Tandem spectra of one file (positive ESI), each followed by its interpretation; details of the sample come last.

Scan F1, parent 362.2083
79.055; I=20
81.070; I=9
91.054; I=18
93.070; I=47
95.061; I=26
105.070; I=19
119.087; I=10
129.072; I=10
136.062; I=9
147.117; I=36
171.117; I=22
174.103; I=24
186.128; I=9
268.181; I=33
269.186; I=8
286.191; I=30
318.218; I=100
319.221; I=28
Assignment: Mass differences fit CO2 to 318.218. Fragments with one fitting formula: 171.117 C13H15+, 147.117 C11H15+, 105.070 C8H9+, 95.061 C5H7N2+, 93.070 C7H9+, 91.054 C7H7+, 81.070 C6H9+, 79.055 C6H7+. Often a marker: 91.054 (benzyl or tropylium); isomers are possible. Ranked ion formulas (unconfirmed): C19H28N3O4+ (score 0.26, explains 81%). Retention 3.3 min.

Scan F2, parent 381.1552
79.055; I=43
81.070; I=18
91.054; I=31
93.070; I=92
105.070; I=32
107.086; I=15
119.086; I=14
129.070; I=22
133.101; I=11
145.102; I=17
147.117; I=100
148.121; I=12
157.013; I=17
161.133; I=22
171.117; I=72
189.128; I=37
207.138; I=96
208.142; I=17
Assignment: Ion formula probably C19H25O8+. Retention 3.3 min.
Assigned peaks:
- 79.055 = C6H7+
- 81.070 = C6H9+
- 91.054 = C7H7+
- 93.070 = C7H9+
- 105.070 = C8H9+
- 107.086 = C8H11+
- 119.086 = C9H11+
- 129.070 = C10H9+
- 133.101 = C10H13+
- 145.102 = C11H13+
- 147.117 = C11H15+
- 157.013 = C6H5O5+
- 161.133 = C12H17+
- 171.117 = C13H15+
- 189.128 = C13H17O+
- 207.138 = C13H19O2+

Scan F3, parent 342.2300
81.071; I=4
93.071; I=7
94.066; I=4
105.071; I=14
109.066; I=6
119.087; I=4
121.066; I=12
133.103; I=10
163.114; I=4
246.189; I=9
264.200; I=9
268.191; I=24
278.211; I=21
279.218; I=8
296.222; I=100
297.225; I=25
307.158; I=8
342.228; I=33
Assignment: Ion formula probably C18H32NO5+. Retention 3.3 min.
Assigned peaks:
- 81.071 = C6H9+
- 93.071 = C7H9+
- 94.066 = C6H8N+
- 109.066 = C7H9O+
- 268.191 = C15H26NO3+ (loss of C3H6O2)
- 278.211 = C17H28NO2+ (loss of CH2O2 + H2O)
- 296.222 = C17H30NO3+ (loss of CH2O2)
- 342.228 = C18H32NO5+ precursor

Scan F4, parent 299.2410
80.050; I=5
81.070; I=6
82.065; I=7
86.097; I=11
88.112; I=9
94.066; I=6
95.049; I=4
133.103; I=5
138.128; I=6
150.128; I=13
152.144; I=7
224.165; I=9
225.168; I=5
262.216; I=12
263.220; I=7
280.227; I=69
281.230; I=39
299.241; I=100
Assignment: Ion formula probably C17H32NO3+. The selected precursor is its M+1 isotope peak. Retention 3.3 min.

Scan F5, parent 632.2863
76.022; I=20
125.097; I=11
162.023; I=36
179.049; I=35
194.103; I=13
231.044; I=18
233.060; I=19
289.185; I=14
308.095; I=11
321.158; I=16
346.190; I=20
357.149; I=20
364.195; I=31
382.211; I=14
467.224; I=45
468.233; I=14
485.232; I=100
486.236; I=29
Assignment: Likely formula C28H45N3O11S ([M+H]+, ion C28H46N3O11S+). Class: Carboxylic acids and derivatives. A better scan would help confirm this. Retention 3.3 min.
Assigned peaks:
- 76.022 = C2H6NS+
- 162.023 = C5H8NO3S+
- 194.103 = C7H16NO5+
- 289.185 = C15H29O3S+
- 321.158 = C17H23NO5+•
- 346.190 = C19H26N2O4+•
- 364.195 = C20H30NO3S+
- 382.211 = C19H30N2O6+•
- 467.224 = C19H35N2O11+
- 485.232 = C23H37N2O7S+

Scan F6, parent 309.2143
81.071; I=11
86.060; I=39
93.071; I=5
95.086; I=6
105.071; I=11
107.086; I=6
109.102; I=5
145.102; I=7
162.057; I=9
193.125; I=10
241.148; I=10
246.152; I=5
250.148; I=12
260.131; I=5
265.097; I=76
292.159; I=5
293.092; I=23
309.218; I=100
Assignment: Fragments with one fitting formula: 107.086 C8H11+, 95.086 C7H11+, 93.071 C7H9+, 86.060 C4H8NO+. Retention 3.3 min.

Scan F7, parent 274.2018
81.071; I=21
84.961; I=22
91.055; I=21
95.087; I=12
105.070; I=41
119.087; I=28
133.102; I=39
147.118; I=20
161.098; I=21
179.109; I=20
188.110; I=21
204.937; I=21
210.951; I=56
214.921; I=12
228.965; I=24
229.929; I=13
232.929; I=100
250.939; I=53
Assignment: Ion formula probably C14H28NO4+. A better scan would help confirm this. Some main peaks are unassigned, so the spectrum may be mixed. Retention 3.3 min.

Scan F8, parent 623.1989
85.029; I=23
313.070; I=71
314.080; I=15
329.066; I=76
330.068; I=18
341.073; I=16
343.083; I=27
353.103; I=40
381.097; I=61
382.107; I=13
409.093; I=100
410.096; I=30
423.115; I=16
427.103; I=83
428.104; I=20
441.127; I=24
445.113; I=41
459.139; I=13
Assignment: Likely formula C29H34O15 ([M+H]+, ion C29H35O15+). Retention 3.3 min.
Assigned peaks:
- 85.029 = C4H5O2+
- 313.070 = C17H13O6+
- 314.080 = C17H14O6+•
- 329.066 = C17H13O7+
- 341.073 = C11H17O12+
- 343.083 = C18H15O7+
- 353.103 = C20H17O6+
- 381.097 = C21H17O7+
- 423.115 = C16H23O13+
- 427.103 = C22H19O9+
- 445.113 = C22H21O10+

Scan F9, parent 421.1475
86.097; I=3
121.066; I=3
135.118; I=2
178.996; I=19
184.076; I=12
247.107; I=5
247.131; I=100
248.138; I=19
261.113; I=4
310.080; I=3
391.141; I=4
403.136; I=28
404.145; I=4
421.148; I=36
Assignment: Likely formula C19H26O9 ([M+Na]+, ion C19H26NaO9+). This ion alone may not settle the call. Retention 3.3 min.
Assigned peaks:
- 178.996 = C6H4NaO5+
- 247.131 = C13H20NaO3+
- 403.136 = C19H24NaO8+ (loss of H2O)
- 421.148 = C19H26NaO9+ precursor

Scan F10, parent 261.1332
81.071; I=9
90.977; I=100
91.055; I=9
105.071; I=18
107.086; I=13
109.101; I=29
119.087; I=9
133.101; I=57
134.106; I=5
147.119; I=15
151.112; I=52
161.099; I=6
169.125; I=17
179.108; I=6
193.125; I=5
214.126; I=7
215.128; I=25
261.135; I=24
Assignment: Ion formula C12H21O6+; adduct and structure open. This ion alone may not settle the call. Retention 3.3 min.
Assigned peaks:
- 81.071 = C6H9+
- 91.055 = C7H7+
- 107.086 = C8H11+
- 109.101 = C8H13+
- 119.087 = C9H11+
- 133.101 = C10H13+
- 151.112 = C10H15O+
- 215.128 = C11H19O4+ (loss of CH2O2)
- 261.135 = C12H21O6+ precursor

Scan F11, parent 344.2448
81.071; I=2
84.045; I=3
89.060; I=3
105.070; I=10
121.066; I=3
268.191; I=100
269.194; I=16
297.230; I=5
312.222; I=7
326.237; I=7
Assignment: Ranked ion formulas (unconfirmed): C18H34NO5+ (score 0.77, explains 55%). The first would be C18H33NO5 as [M+H]+. If C18H34NO5+: fragments: 268.191 C15H26NO3+, 105.070 C8H9+. Retention 3.3 min.

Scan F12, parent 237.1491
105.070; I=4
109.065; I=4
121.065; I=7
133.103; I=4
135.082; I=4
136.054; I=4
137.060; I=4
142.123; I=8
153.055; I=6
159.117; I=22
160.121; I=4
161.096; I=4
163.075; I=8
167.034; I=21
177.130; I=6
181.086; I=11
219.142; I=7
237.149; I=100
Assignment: Ion formula C14H21O3+; adduct and structure open. A better scan would help confirm this. Retention 3.3 min.

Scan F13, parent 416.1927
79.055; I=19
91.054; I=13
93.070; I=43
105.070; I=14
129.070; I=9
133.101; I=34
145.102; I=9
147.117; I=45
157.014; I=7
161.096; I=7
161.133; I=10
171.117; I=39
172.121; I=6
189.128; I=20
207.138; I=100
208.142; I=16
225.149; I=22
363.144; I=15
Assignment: Likely formula C19H26O9 ([M+NH4]+, ion C19H30NO9+). A better scan would help confirm this. Retention 3.3 min.
Ranked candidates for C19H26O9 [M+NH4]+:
- CC(C)c1ccc(COC2OC(COC(=O)CC(=O)O)C(O)C(O)C2O)cc1 (in silico) 0.13
- none of these 0.87
Assigned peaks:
- 79.055 = C6H7+
- 91.054 = C7H7+
- 93.070 = C7H9+
- 105.070 = C8H9+
- 129.070 = C10H9+
- 133.101 = C10H13+
- 145.102 = C11H13+
- 147.117 = C11H15+
- 157.014 = C6H5O5+
- 161.096 = C11H13O+
- 161.133 = C12H17+
- 171.117 = C13H15+
- 189.128 = C13H17O+
- 207.138 = C13H19O2+
- 225.149 = C13H21O3+
- 363.144 = C19H23O7+ (loss of 2 H2O + NH3)

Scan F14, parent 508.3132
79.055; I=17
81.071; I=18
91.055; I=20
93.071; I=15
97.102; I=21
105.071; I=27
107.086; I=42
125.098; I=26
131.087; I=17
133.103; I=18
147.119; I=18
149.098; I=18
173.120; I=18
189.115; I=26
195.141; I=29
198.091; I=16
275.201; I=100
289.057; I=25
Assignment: Fragments with one fitting formula: 107.086 C8H11+, 93.071 C7H9+, 79.055 C6H7+. Retention 3.3 min.

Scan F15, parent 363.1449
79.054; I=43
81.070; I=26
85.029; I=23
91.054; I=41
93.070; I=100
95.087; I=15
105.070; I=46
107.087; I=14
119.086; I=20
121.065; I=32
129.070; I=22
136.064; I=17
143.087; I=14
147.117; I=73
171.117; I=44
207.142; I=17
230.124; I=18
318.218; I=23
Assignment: Ion formula probably C19H23O7+. This ion alone may not settle the call. Retention 3.3 min.
Assigned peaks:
- 79.054 = C6H7+
- 81.070 = C6H9+
- 85.029 = C4H5O2+
- 91.054 = C7H7+
- 93.070 = C7H9+
- 95.087 = C7H11+
- 105.070 = C8H9+
- 119.086 = C9H11+
- 121.065 = C8H9O+
- 129.070 = C10H9+
- 147.117 = C11H15+
- 171.117 = C13H15+

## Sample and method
Organism or sample type: Zea mays
Acquired on: Q-Exactive
Preparation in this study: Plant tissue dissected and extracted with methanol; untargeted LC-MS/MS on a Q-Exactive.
Treatment: untreated control
Material: corn plant tissue
Extract: methanol
Dataset: Corn-Bacillus Interaction V
Keywords: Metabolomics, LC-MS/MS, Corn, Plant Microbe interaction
